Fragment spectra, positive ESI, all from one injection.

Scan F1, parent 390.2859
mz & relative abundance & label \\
390.2852 & 5 & C20H40NO6+ precursor \\
355.2693 & 3 &  \\
354.2650 & 9 & C20H36NO4+ \\
345.2293 & 3 &  \\
328.2202 & 20 &  \\
327.2178 & 87 & C18H31O5+ \\
310.2089 & 4 &  \\
309.2067 & 20 &  \\
292.1994 & 9 &  \\
291.1964 & 36 & C18H27O3+ \\
273.1854 & 6 & C18H25O2+ \\
167.0345 & 15 & C8H7O4+ \\
163.1122 & 3 &  \\
149.0239 & 100 & C8H5O3+ \\
145.1017 & 4 &  \\
131.0862 & 2 &  \\
123.0812 & 10 & C8H11O+ \\
120.0663 & 18 & C4H10NO3+ \\
119.0861 & 4 &  \\
109.1018 & 2 &  \\
109.0655 & 9 & C7H9O+ \\
107.0863 & 3 &  \\
107.0495 & 4 & C7H7O+ \\
105.0703 & 3 &  \\
102.0560 & 6 & C4H8NO2+ \\
95.0862 & 5 & C7H11+ \\
93.0705 & 4 & C7H9+ \\
81.0708 & 7 & C6H9+ \\
74.0609 & 8 & C3H8NO+ \\
71.0864 & 12 & C5H11+ \\
67.0550 & 5 & C5H7+ \\
57.0708 & 8 & C4H9+ \\
Assignment: Ion formula probably C20H40NO6+. This scan alone may not settle the call. Estimated probability 0.84. Retention 14.4 min.

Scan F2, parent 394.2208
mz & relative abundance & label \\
394.2202 & 100 & C19H33NNaO6+ precursor \\
376.2496 & 12 &  \\
376.2082 & 8 &  \\
332.2207 & 3 & C18H31NNaO3+ \\
307.1886 & 4 &  \\
290.1810 & 3 &  \\
289.1792 & 15 & C16H26NaO3+ \\
249.0612 & 8 &  \\
231.0501 & 14 &  \\
193.1220 & 3 &  \\
159.0917 & 9 &  \\
145.0497 & 12 & C6H9O4+ \\
127.0399 & 24 & C6H7O3+ \\
120.0663 & 5 & C4H10NO3+ \\
119.0855 & 3 & C9H11+ \\
109.0286 & 10 & C6H5O2+ \\
107.0860 & 3 & C8H11+ \\
107.0497 & 4 & C7H7O+ \\
105.0188 & 34 & C3H5O4+ \\
102.0556 & 8 & C4H8NO2+ \\
100.0762 & 3 & C5H10NO+ \\
99.0448 & 4 & C5H7O2+ \\
97.0651 & 3 & C6H9O+ \\
97.0287 & 11 & C5H5O2+ \\
95.0859 & 3 & C7H11+ \\
93.0704 & 4 & C7H9+ \\
87.0082 & 12 & C3H3O3+ \\
85.0293 & 33 & C4H5O2+ \\
81.0707 & 4 & C6H9+ \\
81.0344 & 3 & C5H5O+ \\
74.0608 & 5 & C3H8NO+ \\
72.0816 & 3 & C4H10N+ \\
69.0705 & 13 & C5H9+ \\
69.0343 & 7 & C4H5O+ \\
56.0502 & 3 & C3H6N+ \\
55.0552 & 3 & C4H7+ \\
Assignment: Ion C19H33NNaO6+, likely [M+Na]+ of C19H33NO6; structure open. This scan alone may not settle the call. Estimated probability 0.91. Retention 14.4 min.

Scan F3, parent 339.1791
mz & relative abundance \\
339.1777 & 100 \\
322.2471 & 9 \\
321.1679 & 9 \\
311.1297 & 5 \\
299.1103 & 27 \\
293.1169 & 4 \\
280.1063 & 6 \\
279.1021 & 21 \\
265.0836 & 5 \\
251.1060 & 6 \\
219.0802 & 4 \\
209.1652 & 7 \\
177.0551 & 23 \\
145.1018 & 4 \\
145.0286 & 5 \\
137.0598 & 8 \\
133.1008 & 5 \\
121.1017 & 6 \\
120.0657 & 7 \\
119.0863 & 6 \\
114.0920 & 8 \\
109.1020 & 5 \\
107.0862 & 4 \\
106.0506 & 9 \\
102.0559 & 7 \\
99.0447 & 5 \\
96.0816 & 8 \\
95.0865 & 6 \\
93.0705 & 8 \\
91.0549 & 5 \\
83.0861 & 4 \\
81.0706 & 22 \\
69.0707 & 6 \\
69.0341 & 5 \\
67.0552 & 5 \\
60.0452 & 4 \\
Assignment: Fragments with one fitting formula: 145.1018 C11H13+, 121.1017 C9H13+, 120.0657 C4H10NO3+, 119.0863 C9H11+, 114.0920 C6H12NO+, 109.1020 C8H13+, 107.0862 C8H11+, 106.0506 C3H8NO3+, 102.0559 C4H8NO2+, 99.0447 C5H7O2+, 96.0816 C6H10N+, 95.0865 C7H11+, 93.0705 C7H9+, 91.0549 C7H7+, 83.0861 C6H11+, 81.0706 C6H9+, 69.0707 C5H9+, 69.0341 C4H5O+. Often a marker: 91.0549 (benzyl or tropylium); isomers are possible. Formula: undetermined. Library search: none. Retention 14.4 min.

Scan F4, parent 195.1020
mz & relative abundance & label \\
178.0869 & 29 &  \\
177.1276 & 24 &  \\
177.0534 & 17 &  \\
168.1020 & 25 &  \\
163.0760 & 46 & C10H11O2+ \\
159.1174 & 12 &  \\
155.0666 & 19 &  \\
154.0630 & 100 & C8H10O3+• \\
150.0917 & 25 &  \\
149.1330 & 14 &  \\
145.0286 & 16 &  \\
139.0396 & 22 & C7H7O3+ \\
137.0967 & 21 & C9H13O+ \\
135.1176 & 36 &  \\
135.0809 & 26 & C9H11O+ \\
131.9751 & 22 &  \\
122.0603 & 13 &  \\
121.1015 & 20 & C9H13+ \\
113.9641 & 15 &  \\
111.0445 & 16 & C6H7O2+ \\
107.0862 & 21 & C8H11+ \\
107.0499 & 39 & C7H7O+ \\
103.0552 & 19 & C8H7+ \\
98.9848 & 12 &  \\
97.0653 & 12 & C6H9O+ \\
95.0863 & 23 & C7H11+ \\
95.0499 & 15 & C6H7O+ \\
93.0707 & 38 & C7H9+ \\
91.0549 & 13 & C7H7+ \\
89.0606 & 48 &  \\
81.0706 & 35 & C6H9+ \\
81.0344 & 15 & C5H5O+ \\
80.0501 & 12 &  \\
79.0551 & 24 & C6H7+ \\
69.0706 & 13 & C5H9+ \\
67.0550 & 17 & C5H7+ \\
Assignment: Ion formula C11H15O3+; adduct and structure open. Estimated probability 1.00. Retention 14.5 min.

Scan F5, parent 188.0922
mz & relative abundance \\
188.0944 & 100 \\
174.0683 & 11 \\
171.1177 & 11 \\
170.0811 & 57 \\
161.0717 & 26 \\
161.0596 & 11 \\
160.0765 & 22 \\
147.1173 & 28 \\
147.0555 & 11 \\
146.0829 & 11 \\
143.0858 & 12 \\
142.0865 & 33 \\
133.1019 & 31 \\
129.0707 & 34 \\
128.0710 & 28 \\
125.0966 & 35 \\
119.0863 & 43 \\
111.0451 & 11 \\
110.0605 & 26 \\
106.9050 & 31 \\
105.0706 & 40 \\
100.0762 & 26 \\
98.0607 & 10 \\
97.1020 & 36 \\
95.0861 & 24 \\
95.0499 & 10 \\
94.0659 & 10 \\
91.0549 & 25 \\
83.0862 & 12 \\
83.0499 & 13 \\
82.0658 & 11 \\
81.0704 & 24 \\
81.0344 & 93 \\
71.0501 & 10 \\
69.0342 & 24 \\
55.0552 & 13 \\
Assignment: Losses from the precursor: H2O to 170.0811, C2H2O to 146.0829, CH2O2 to 142.0865, C2H4O2 to 128.0710. Fragments with one fitting formula: 128.0710 C6H10NO2+, 125.0966 C8H13O+, 119.0863 C9H11+, 111.0451 C6H7O2+, 110.0605 C6H8NO+, 100.0762 C5H10NO+, 98.0607 C5H8NO+, 95.0499 C6H7O+, 94.0659 C6H8N+, 83.0862 C6H11+, 83.0499 C5H7O+, 82.0658 C5H8N+, 81.0704 C6H9+, 81.0344 C5H5O+, 69.0342 C4H5O+. Formula: undetermined. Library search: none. Retention 14.4 min.

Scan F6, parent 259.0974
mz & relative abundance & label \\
259.0982 & 100 & C15H15O4+ precursor \\
241.1964 & 11 &  \\
241.0865 & 49 & C15H13O3+ \\
232.1078 & 11 &  \\
227.0697 & 29 &  \\
213.0916 & 45 & C14H13O2+ \\
190.9527 & 7 &  \\
175.1476 & 9 &  \\
163.0873 & 8 &  \\
159.1175 & 11 & C12H15+ \\
147.1170 & 10 &  \\
145.1017 & 8 & C11H13+ \\
138.0560 & 10 &  \\
133.1016 & 14 &  \\
131.0857 & 7 & C10H11+ \\
125.0714 & 28 &  \\
121.1019 & 12 &  \\
119.0867 & 8 & C9H11+ \\
116.0713 & 11 &  \\
109.1016 & 11 &  \\
108.0449 & 11 &  \\
107.0861 & 8 & C8H11+ \\
107.0497 & 7 & C7H7O+ \\
106.0507 & 10 &  \\
105.0705 & 23 & C8H9+ \\
95.0861 & 14 & C7H11+ \\
93.0707 & 13 & C7H9+ \\
91.0551 & 13 & C7H7+ \\
81.0705 & 13 & C6H9+ \\
81.0341 & 26 & C5H5O+ \\
79.0550 & 8 & C6H7+ \\
73.0291 & 7 & C3H5O2+ \\
71.0500 & 7 & C4H7O+ \\
69.0708 & 13 & C5H9+ \\
69.0343 & 10 & C4H5O+ \\
67.0550 & 11 & C5H7+ \\
Assignment: Ion formula probably C15H15O4+. Estimated probability 0.84. Retention 14.4 min.

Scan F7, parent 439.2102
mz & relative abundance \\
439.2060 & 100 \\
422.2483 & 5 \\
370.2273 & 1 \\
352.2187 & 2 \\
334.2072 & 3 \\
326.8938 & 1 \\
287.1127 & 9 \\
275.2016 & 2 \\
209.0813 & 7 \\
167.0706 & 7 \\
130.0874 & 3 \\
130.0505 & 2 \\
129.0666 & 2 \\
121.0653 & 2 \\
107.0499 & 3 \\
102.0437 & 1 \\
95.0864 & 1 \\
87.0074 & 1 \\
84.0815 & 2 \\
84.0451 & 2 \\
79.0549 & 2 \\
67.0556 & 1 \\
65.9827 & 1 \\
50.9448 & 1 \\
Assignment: Fragments with one fitting formula: 130.0874 C6H12NO2+, 130.0505 C5H8NO3+, 129.0666 C5H9N2O2+, 121.0653 C8H9O+, 107.0499 C7H7O+, 95.0864 C7H11+, 84.0815 C5H10N+, 84.0451 C4H6NO+, 79.0549 C6H7+. Often a marker: 84.0815 (lysine or pipecolate immonium), 84.0451 (glutamate or glutamine fragment); isomers are possible. Formula: undetermined. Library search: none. Retention 14.4 min.

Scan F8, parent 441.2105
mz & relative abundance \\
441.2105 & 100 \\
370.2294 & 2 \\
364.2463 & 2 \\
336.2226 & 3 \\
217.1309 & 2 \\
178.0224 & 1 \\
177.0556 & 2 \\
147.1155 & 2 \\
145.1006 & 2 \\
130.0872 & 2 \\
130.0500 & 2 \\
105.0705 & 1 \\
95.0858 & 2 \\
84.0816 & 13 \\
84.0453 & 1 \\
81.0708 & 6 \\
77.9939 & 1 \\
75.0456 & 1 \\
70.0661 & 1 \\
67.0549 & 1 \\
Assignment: Fragments with one fitting formula: 130.0872 C6H12NO2+, 105.0705 C8H9+, 95.0858 C7H11+, 84.0816 C5H10N+, 84.0453 C4H6NO+, 81.0708 C6H9+, 67.0549 C5H7+. Often a marker: 84.0816 (lysine or pipecolate immonium); isomers are possible. Formula: undetermined. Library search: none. Retention 14.3 min.

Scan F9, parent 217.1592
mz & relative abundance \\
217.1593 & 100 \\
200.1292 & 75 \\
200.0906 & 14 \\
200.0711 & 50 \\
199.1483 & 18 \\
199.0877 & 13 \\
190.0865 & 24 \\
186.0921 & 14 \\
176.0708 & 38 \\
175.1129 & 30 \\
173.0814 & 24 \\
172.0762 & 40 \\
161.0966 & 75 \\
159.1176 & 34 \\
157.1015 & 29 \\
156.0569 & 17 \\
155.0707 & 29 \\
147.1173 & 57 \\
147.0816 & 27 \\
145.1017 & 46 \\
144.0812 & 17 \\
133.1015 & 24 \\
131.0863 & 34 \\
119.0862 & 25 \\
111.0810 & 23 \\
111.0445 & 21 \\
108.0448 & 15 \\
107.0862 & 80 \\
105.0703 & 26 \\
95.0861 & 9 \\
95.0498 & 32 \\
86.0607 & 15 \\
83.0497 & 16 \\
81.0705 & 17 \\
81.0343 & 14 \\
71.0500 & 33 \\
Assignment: Losses from the precursor: H2O to 199.1483, C3H6 to 175.1129, C4H8 to 161.0966. Fragments with one fitting formula: 161.0966 C11H13O+, 159.1176 C12H15+, 157.1015 C12H13+, 147.1173 C11H15+, 145.1017 C11H13+, 144.0812 C10H10N+, 133.1015 C10H13+, 131.0863 C10H11+, 119.0862 C9H11+, 111.0810 C7H11O+, 107.0862 C8H11+, 105.0703 C8H9+, 95.0861 C7H11+, 95.0498 C6H7O+, 83.0497 C5H7O+, 81.0705 C6H9+, 81.0343 C5H5O+, 71.0500 C4H7O+. Formula: undetermined. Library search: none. Retention 14.4 min.

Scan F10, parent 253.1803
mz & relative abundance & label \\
253.1795 & 35 & C15H25O3+ precursor \\
235.1700 & 51 & C15H23O2+ \\
235.1334 & 61 &  \\
235.1082 & 24 &  \\
209.1176 & 100 & C12H17O3+ \\
208.1112 & 64 &  \\
207.1388 & 24 & C13H19O2+ \\
175.1122 & 23 & C12H15O+ \\
147.1173 & 54 & C11H15+ \\
145.0500 & 26 &  \\
139.0396 & 30 & C7H7O3+ \\
137.0964 & 24 & C9H13O+ \\
133.1016 & 23 & C10H13+ \\
131.0858 & 28 & C10H11+ \\
125.0968 & 25 & C8H13O+ \\
123.0810 & 20 & C8H11O+ \\
121.1019 & 34 & C9H13+ \\
119.0863 & 35 & C9H11+ \\
109.1019 & 69 & C8H13+ \\
107.0862 & 57 & C8H11+ \\
105.0705 & 35 & C8H9+ \\
99.0447 & 21 & C5H7O2+ \\
98.9849 & 46 &  \\
97.0654 & 21 & C6H9O+ \\
95.0864 & 42 & C7H11+ \\
95.0499 & 38 & C6H7O+ \\
93.0708 & 32 & C7H9+ \\
91.0553 & 31 & C7H7+ \\
85.0292 & 52 & C4H5O2+ \\
83.0500 & 29 & C5H7O+ \\
81.0707 & 43 & C6H9+ \\
81.0343 & 34 & C5H5O+ \\
79.0549 & 23 & C6H7+ \\
71.0500 & 33 & C4H7O+ \\
69.0708 & 31 & C5H9+ \\
67.0551 & 36 & C5H7+ \\
Assignment: Ion C15H25O3+, likely [M+H]+ of C15H24O3; structure open. Estimated probability 0.81. Retention 14.4 min.

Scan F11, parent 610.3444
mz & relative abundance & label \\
565.1395 & 4 &  \\
333.0643 & 3 &  \\
331.2477 & 16 &  \\
313.2378 & 5 &  \\
295.2289 & 6 & C18H31O3+ \\
277.2180 & 6 & C18H29O2+ \\
271.7958 & 3 &  \\
207.0670 & 3 &  \\
205.0477 & 3 &  \\
199.8283 & 3 &  \\
189.8421 & 3 &  \\
181.0504 & 4 &  \\
167.0714 & 4 &  \\
145.0642 & 3 &  \\
145.0498 & 5 & C6H9O4+ \\
135.1169 & 3 &  \\
127.0392 & 5 & C6H7O3+ \\
121.1016 & 4 & C9H13+ \\
121.0649 & 3 &  \\
108.0529 & 11 &  \\
107.0863 & 5 & C8H11+ \\
107.0499 & 100 & C7H7O+ \\
101.0239 & 6 & C4H5O3+ \\
95.0861 & 12 & C7H11+ \\
93.0705 & 5 & C7H9+ \\
91.0548 & 4 & C7H7+ \\
85.0290 & 6 & C4H5O2+ \\
69.0343 & 3 &  \\
67.0552 & 3 &  \\
65.0903 & 3 &  \\
59.0748 & 2 &  \\
Assignment: Ion formula probably C28H52NO13+. Estimated probability 0.66. Retention 14.4 min.

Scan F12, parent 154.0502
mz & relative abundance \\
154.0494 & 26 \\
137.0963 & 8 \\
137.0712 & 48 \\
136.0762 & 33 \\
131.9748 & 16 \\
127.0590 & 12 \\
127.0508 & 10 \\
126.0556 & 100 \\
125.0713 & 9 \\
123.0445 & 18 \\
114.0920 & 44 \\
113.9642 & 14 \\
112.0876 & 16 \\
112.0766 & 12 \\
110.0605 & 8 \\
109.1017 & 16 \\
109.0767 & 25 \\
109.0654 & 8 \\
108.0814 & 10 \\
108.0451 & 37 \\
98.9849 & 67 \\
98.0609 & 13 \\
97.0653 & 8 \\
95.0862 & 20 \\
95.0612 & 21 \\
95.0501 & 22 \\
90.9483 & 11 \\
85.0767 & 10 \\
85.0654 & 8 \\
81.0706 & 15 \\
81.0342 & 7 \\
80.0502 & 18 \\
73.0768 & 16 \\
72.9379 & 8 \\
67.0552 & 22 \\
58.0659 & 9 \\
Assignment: Ion C7H8NO3+, likely [M+H]+ of C7H7NO3; structure open. Much of the strong signal is not assigned to this ion. Retention 14.4 min.

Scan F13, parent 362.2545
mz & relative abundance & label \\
344.2814 & 11 &  \\
332.6833 & 12 &  \\
310.2094 & 12 &  \\
309.2081 & 25 & C18H29O4+ \\
291.1967 & 24 & C18H27O3+ \\
253.1059 & 55 &  \\
215.1296 & 14 & C11H19O4+ \\
173.1180 & 73 & C9H17O3+ \\
167.0709 & 55 & C9H11O3+ \\
159.1176 & 17 & C12H15+ \\
155.1072 & 45 & C9H15O2+ \\
155.0337 & 12 &  \\
145.1013 & 16 & C11H13+ \\
137.0966 & 50 & C9H13O+ \\
135.1174 & 15 & C10H15+ \\
125.0968 & 13 & C8H13O+ \\
123.0813 & 24 & C8H11O+ \\
121.1012 & 13 & C9H13+ \\
119.0857 & 13 & C9H11+ \\
109.1018 & 23 & C8H13+ \\
107.0862 & 42 & C8H11+ \\
106.0505 & 69 & C3H8NO3+ \\
105.0709 & 17 & C8H9+ \\
97.1019 & 11 & C7H13+ \\
95.0864 & 100 & C7H11+ \\
95.0497 & 12 & C6H7O+ \\
93.0708 & 44 & C7H9+ \\
91.0552 & 17 & C7H7+ \\
88.0400 & 12 & C3H6NO2+ \\
87.0451 & 11 & C4H7O2+ \\
85.0658 & 11 & C5H9O+ \\
81.0708 & 45 & C6H9+ \\
79.0549 & 20 & C6H7+ \\
69.0708 & 50 & C5H9+ \\
67.0550 & 62 & C5H7+ \\
60.0454 & 15 & C2H6NO+ \\
Assignment: Ion formula probably C18H36NO6+. Estimated probability 0.89. Retention 14.4 min.

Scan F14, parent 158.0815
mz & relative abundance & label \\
158.0816 & 100 & C7H12NO3+ precursor \\
146.9618 & 7 &  \\
144.0940 & 15 &  \\
141.0671 & 5 &  \\
140.0710 & 30 & C7H10NO2+ \\
131.0861 & 77 &  \\
131.0493 & 6 &  \\
130.0868 & 6 & C6H12NO2+ \\
130.0780 & 7 &  \\
130.0653 & 11 &  \\
129.0699 & 6 &  \\
117.0703 & 28 &  \\
116.0712 & 20 & C5H10NO2+ \\
114.0918 & 14 & C6H12NO+ \\
114.0557 & 28 & C5H8NO2+ \\
113.0605 & 6 & C6H9O2+ \\
112.0763 & 59 & C6H10NO+ \\
105.0705 & 13 &  \\
102.0921 & 6 & C5H12NO+ \\
100.0761 & 20 & C5H10NO+ \\
99.0446 & 6 & C5H7O2+ \\
98.0608 & 47 & C5H8NO+ \\
95.0498 & 22 & C6H7O+ \\
94.0657 & 6 & C6H8N+ \\
91.0549 & 14 &  \\
86.0607 & 7 & C4H8NO+ \\
84.0818 & 27 & C5H10N+ \\
81.0705 & 6 & C6H9+ \\
81.0342 & 6 & C5H5O+ \\
72.0817 & 6 & C4H10N+ \\
72.0452 & 54 & C3H6NO+ \\
70.0660 & 26 & C4H8N+ \\
67.0550 & 19 & C5H7+ \\
58.0660 & 8 & C3H8N+ \\
57.0343 & 13 & C3H5O+ \\
55.9353 & 8 &  \\
Assignment: Ion C7H12NO3+, likely [M+H]+ of C7H11NO3; structure open. Estimated probability 0.75. Retention 14.3 min.

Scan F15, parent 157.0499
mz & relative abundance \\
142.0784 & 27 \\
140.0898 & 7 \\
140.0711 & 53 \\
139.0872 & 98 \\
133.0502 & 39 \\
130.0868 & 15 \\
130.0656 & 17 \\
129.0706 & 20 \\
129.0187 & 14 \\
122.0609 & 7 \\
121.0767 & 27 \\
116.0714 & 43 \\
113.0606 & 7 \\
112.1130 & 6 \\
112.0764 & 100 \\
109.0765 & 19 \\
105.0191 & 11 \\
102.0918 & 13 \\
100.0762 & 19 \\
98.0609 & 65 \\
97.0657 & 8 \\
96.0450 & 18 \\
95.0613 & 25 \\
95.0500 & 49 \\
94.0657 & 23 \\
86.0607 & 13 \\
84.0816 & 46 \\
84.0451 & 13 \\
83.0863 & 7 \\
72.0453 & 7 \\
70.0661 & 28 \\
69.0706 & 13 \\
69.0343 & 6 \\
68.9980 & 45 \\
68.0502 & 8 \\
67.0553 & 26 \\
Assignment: Losses from the precursor: C2H4 to 129.0187. Fragments with one fitting formula: 129.0187 C5H5O4+, 122.0609 C7H8NO+, 113.0606 C6H9O2+, 105.0191 C3H5O4+, 97.0657 C6H9O+, 96.0450 C5H6NO+, 95.0500 C6H7O+, 94.0657 C6H8N+, 84.0451 C4H6NO+, 69.0706 C5H9+. Formula: undetermined. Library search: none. Retention 14.4 min.

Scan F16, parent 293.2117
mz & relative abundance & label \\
293.2112 & 100 & C18H29O3+ precursor \\
276.2039 & 30 &  \\
275.2007 & 86 &  \\
257.1904 & 15 & C18H25O+ \\
189.1127 & 14 &  \\
163.1127 & 15 & C11H15O+ \\
159.1173 & 12 & C12H15+ \\
151.1125 & 11 & C10H15O+ \\
149.0967 & 20 & C10H13O+ \\
147.1171 & 15 & C11H15+ \\
145.1017 & 19 & C11H13+ \\
137.0966 & 11 & C9H13O+ \\
135.1175 & 13 & C10H15+ \\
133.1017 & 27 & C10H13+ \\
131.0863 & 16 & C10H11+ \\
125.0967 & 26 & C8H13O+ \\
123.0811 & 19 & C8H11O+ \\
121.1018 & 20 & C9H13+ \\
119.0861 & 23 & C9H11+ \\
109.1018 & 16 & C8H13+ \\
109.0655 & 15 & C7H9O+ \\
107.0863 & 37 & C8H11+ \\
105.0706 & 29 & C8H9+ \\
99.0810 & 10 & C6H11O+ \\
97.1020 & 17 & C7H13+ \\
97.0657 & 13 & C6H9O+ \\
95.0864 & 42 & C7H11+ \\
95.0500 & 23 & C6H7O+ \\
93.0707 & 44 & C7H9+ \\
91.0550 & 25 & C7H7+ \\
83.0864 & 15 & C6H11+ \\
81.0707 & 63 & C6H9+ \\
79.0551 & 33 & C6H7+ \\
69.0708 & 56 & C5H9+ \\
67.0551 & 41 & C5H7+ \\
55.0552 & 19 & C4H7+ \\
Assignment: Ion formula C18H29O3+; adduct and structure open. Class: Fatty Acyls. Estimated probability 1.00. Retention 14.4 min.

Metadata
Organism or sample type: Cyrtopodium glutiniferum
Mass spectrometer: Q Exactive Plus
Preparation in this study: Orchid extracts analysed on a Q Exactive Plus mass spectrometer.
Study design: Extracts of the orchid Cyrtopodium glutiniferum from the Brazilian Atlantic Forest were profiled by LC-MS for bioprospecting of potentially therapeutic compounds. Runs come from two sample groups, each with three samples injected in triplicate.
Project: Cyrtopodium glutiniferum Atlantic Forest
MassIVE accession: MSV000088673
